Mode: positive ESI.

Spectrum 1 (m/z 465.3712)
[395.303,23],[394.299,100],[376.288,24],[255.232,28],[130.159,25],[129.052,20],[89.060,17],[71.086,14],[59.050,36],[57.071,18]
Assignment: By mass alone: 130.159 C8H20N+, 89.060 C4H9O2+, 71.086 C5H11+, 59.050 C3H7O+, 57.071 C4H9+. Often a marker: 89.060 (polyethylene glycol unit); isomers are possible. Formula: undetermined. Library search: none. Observed at 1892 s.

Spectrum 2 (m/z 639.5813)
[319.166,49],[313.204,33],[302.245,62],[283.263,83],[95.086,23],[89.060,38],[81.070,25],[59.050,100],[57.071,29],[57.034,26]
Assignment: By mass alone: 95.086 C7H11+, 89.060 C4H9O2+, 81.070 C6H9+, 59.050 C3H7O+, 57.071 C4H9+, 57.034 C3H5O+. Often a marker: 89.060 (polyethylene glycol unit); isomers are possible. Formula: undetermined. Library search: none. Observed at 1891 s.

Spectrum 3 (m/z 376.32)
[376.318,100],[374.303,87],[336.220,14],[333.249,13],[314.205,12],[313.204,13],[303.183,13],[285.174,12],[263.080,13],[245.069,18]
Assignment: Formula: undetermined. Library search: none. Observed at 1908 s.

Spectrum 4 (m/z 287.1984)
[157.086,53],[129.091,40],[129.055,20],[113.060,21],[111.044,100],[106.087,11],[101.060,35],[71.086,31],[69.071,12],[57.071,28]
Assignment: By mass alone: 129.091 C7H13O2+, 129.055 C6H9O3+, 113.060 C6H9O2+, 111.044 C6H7O2+, 106.087 C4H12NO2+, 101.060 C5H9O2+, 71.086 C5H11+, 69.071 C5H9+, 57.071 C4H9+. Formula: undetermined. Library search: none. Observed at 1904 s.

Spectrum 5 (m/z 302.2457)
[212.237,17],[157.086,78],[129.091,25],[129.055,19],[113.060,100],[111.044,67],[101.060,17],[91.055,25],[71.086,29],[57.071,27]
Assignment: By mass alone: 129.055 C6H9O3+, 113.060 C6H9O2+, 101.060 C5H9O2+, 91.055 C7H7+, 71.086 C5H11+, 57.071 C4H9+. Often a marker: 91.055 (benzyl or tropylium); isomers are possible. Formula: undetermined. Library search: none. Observed at 1890 s.

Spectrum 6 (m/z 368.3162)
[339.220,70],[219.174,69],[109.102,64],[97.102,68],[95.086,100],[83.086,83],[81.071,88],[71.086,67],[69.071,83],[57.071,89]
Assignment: By mass alone: 109.102 C8H13+, 97.102 C7H13+, 95.086 C7H11+, 83.086 C6H11+, 81.071 C6H9+, 71.086 C5H11+, 69.071 C5H9+. Formula: undetermined. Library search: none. Observed at 1897 s.

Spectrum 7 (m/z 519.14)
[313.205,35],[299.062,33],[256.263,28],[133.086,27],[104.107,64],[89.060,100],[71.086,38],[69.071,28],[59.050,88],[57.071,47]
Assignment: By mass alone: 133.086 C6H13O3+, 104.107 C5H14NO+, 89.060 C4H9O2+, 71.086 C5H11+, 69.071 C5H9+, 59.050 C3H7O+, 57.071 C4H9+. Often a marker: 133.086 (polyethylene glycol unit), 104.107 (choline), 89.060 (polyethylene glycol unit); isomers are possible. Formula: undetermined. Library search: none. Observed at 1897 s.

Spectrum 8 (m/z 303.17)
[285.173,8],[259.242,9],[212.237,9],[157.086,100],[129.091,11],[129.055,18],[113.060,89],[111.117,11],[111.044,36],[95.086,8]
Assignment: By mass alone: 129.091 C7H13O2+, 129.055 C6H9O3+, 113.060 C6H9O2+, 111.117 C8H15+, 111.044 C6H7O2+, 95.086 C7H11+. Formula: undetermined. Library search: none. Observed at 1898 s.

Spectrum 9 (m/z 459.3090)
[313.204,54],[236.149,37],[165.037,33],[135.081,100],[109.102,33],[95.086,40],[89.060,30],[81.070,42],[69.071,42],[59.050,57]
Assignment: By mass alone: 109.102 C8H13+, 95.086 C7H11+, 89.060 C4H9O2+, 81.070 C6H9+, 69.071 C5H9+, 59.050 C3H7O+. Often a marker: 89.060 (polyethylene glycol unit); isomers are possible. Formula: undetermined. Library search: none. Observed at 1891 s.

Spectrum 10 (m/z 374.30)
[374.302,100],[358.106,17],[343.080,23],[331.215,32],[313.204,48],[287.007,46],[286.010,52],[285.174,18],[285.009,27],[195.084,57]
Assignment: Formula: undetermined. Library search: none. Observed at 1903 s.

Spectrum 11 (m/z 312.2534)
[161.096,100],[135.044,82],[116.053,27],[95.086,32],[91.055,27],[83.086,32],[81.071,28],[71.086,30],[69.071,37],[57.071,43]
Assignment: By mass alone: 95.086 C7H11+, 91.055 C7H7+, 83.086 C6H11+, 81.071 C6H9+, 71.086 C5H11+, 69.071 C5H9+, 57.071 C4H9+. Often a marker: 91.055 (benzyl or tropylium); isomers are possible. Formula: undetermined. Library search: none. Observed at 1896 s.

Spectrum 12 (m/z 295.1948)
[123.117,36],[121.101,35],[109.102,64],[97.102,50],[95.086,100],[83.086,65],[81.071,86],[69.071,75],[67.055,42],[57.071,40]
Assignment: By mass alone: 123.117 C9H15+, 121.101 C9H13+, 109.102 C8H13+, 97.102 C7H13+, 95.086 C7H11+, 83.086 C6H11+, 81.071 C6H9+, 69.071 C5H9+, 67.055 C5H7+. Formula: undetermined. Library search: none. Observed at 1906 s.

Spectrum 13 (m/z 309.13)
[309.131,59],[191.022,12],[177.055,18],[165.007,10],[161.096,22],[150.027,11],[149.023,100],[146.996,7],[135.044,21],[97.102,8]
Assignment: By mass alone: 97.102 C7H13+. Formula: undetermined. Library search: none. Observed at 1902 s.

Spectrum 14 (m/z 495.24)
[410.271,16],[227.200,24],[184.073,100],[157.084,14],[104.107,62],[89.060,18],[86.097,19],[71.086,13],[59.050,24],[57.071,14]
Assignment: By mass alone: 104.107 C5H14NO+, 89.060 C4H9O2+, 86.097 C5H12N+, 71.086 C5H11+, 59.050 C3H7O+. Often a marker: 104.107 (choline), 89.060 (polyethylene glycol unit); isomers are possible. Formula: undetermined. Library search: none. Observed at 1895 s.

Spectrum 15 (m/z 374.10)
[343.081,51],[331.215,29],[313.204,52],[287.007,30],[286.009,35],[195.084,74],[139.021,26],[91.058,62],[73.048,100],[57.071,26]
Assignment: By mass alone: 57.071 C4H9+. Formula: undetermined. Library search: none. Observed at 1897 s.

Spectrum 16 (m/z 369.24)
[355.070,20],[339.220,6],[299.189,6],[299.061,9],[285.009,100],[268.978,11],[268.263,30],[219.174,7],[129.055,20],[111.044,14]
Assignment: Likely siloxane background ion. Observed at 1903 s.

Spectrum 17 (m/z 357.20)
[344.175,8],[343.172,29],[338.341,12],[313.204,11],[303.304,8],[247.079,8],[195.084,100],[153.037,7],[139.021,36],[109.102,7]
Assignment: By mass alone: 109.102 C8H13+. Formula: undetermined. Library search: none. Observed at 1889 s.

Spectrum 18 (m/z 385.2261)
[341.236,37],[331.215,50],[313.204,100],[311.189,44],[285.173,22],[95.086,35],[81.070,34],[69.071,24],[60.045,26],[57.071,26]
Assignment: By mass alone: 95.086 C7H11+, 81.070 C6H9+, 69.071 C5H9+, 60.045 C2H6NO+, 57.071 C4H9+. Formula: undetermined. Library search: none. Observed at 1890 s.

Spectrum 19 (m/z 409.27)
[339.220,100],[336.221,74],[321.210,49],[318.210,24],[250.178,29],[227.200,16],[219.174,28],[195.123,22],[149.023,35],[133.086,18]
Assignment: By mass alone: 133.086 C6H13O3+. Often a marker: 133.086 (polyethylene glycol unit); isomers are possible. Formula: undetermined. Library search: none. Observed at 1899 s.

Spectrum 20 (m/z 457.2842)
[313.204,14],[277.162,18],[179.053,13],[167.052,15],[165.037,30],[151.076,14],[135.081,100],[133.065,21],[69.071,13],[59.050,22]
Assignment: By mass alone: 69.071 C5H9+, 59.050 C3H7O+. Formula: undetermined. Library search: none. Observed at 1894 s.

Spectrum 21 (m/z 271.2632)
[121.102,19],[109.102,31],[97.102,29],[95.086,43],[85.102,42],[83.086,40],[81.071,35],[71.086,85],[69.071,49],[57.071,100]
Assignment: By mass alone: 97.102 C7H13+, 85.102 C6H13+, 83.086 C6H11+, 71.086 C5H11+, 69.071 C5H9+, 57.071 C4H9+. Formula: undetermined. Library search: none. Observed at 1897 s.

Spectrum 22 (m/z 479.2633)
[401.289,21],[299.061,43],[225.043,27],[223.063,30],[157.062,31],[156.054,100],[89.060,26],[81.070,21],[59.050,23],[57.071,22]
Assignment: By mass alone: 89.060 C4H9O2+, 81.070 C6H9+, 59.050 C3H7O+, 57.071 C4H9+. Often a marker: 89.060 (polyethylene glycol unit); isomers are possible. Formula: undetermined. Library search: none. Observed at 1889 s.

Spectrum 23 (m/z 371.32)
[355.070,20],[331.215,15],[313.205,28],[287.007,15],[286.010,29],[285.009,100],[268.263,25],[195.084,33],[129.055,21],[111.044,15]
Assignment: By mass alone: 111.044 C6H7O2+. Formula: undetermined. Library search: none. Observed at 1898 s.

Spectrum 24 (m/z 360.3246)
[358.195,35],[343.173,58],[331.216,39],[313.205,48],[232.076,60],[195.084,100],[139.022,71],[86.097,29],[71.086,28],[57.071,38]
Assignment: By mass alone: 86.097 C5H12N+, 71.086 C5H11+. Often a marker: 86.097 (leucine or isoleucine immonium); isomers are possible. Formula: undetermined. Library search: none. Observed at 1905 s.

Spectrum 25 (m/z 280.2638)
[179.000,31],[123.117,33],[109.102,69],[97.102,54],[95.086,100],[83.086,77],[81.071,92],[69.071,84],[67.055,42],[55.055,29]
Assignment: By mass alone: 123.117 C9H15+, 109.102 C8H13+, 97.102 C7H13+, 95.086 C7H11+, 83.086 C6H11+, 81.071 C6H9+, 69.071 C5H9+, 67.055 C5H7+. Formula: undetermined. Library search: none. Observed at 1896 s.

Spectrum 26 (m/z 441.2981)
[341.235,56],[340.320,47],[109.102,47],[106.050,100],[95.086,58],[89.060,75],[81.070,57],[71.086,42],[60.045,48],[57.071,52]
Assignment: By mass alone: 109.102 C8H13+, 106.050 C3H8NO3+, 95.086 C7H11+, 89.060 C4H9O2+, 81.070 C6H9+, 71.086 C5H11+, 60.045 C2H6NO+, 57.071 C4H9+. Often a marker: 89.060 (polyethylene glycol unit); isomers are possible. Formula: undetermined. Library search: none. Observed at 1893 s.

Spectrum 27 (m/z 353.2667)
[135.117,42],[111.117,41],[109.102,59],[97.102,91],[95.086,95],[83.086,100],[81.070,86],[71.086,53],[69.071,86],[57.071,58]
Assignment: By mass alone: 135.117 C10H15+, 111.117 C8H15+, 109.102 C8H13+, 97.102 C7H13+, 95.086 C7H11+, 83.086 C6H11+, 81.070 C6H9+, 71.086 C5H11+, 69.071 C5H9+, 57.071 C4H9+. Formula: undetermined. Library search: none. Observed at 1895 s.

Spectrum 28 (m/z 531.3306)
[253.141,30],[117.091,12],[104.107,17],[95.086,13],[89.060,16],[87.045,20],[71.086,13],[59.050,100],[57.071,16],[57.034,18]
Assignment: By mass alone: 117.091 C6H13O2+, 104.107 C5H14NO+, 95.086 C7H11+, 89.060 C4H9O2+, 87.045 C4H7O2+, 71.086 C5H11+, 59.050 C3H7O+, 57.071 C4H9+, 57.034 C3H5O+. Often a marker: 104.107 (choline), 89.060 (polyethylene glycol unit); isomers are possible. Formula: undetermined. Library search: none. Observed at 1903 s.

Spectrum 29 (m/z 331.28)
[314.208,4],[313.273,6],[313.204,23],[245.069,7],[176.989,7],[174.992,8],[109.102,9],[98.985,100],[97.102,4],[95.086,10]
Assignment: By mass alone: 109.102 C8H13+, 95.086 C7H11+. Formula: undetermined. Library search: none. Observed at 1892 s.

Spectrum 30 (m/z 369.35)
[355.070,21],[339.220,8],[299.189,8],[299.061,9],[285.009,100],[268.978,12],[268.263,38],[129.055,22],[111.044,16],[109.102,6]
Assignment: Likely siloxane background ion. Observed at 1906 s.

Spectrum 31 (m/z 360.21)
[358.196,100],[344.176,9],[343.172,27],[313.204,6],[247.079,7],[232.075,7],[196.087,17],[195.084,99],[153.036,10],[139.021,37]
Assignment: Formula: undetermined. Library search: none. Observed at 1889 s.

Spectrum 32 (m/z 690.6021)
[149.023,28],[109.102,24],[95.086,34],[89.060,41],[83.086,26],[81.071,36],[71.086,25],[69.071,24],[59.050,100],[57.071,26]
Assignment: By mass alone: 109.102 C8H13+, 95.086 C7H11+, 89.060 C4H9O2+, 83.086 C6H11+, 81.071 C6H9+, 71.086 C5H11+, 69.071 C5H9+, 59.050 C3H7O+. Often a marker: 89.060 (polyethylene glycol unit); isomers are possible. Formula: undetermined. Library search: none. Observed at 1894 s.

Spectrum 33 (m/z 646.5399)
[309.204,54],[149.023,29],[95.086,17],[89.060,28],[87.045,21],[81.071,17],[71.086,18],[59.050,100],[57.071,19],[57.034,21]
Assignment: By mass alone: 95.086 C7H11+, 89.060 C4H9O2+, 87.045 C4H7O2+, 81.071 C6H9+, 71.086 C5H11+, 59.050 C3H7O+. Often a marker: 89.060 (polyethylene glycol unit); isomers are possible. Formula: undetermined. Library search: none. Observed at 1900 s.

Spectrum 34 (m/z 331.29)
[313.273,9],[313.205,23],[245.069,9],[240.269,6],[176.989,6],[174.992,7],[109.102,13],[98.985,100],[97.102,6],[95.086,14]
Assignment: By mass alone: 109.102 C8H13+, 97.102 C7H13+, 95.086 C7H11+. Formula: undetermined. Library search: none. Observed at 1904 s.

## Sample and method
Organism: Theonella swinhoei
Instrument: Q Exactive
Preparation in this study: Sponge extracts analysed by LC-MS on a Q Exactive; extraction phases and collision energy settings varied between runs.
Study: Theonella swinhoei (white chemotype)
MassIVE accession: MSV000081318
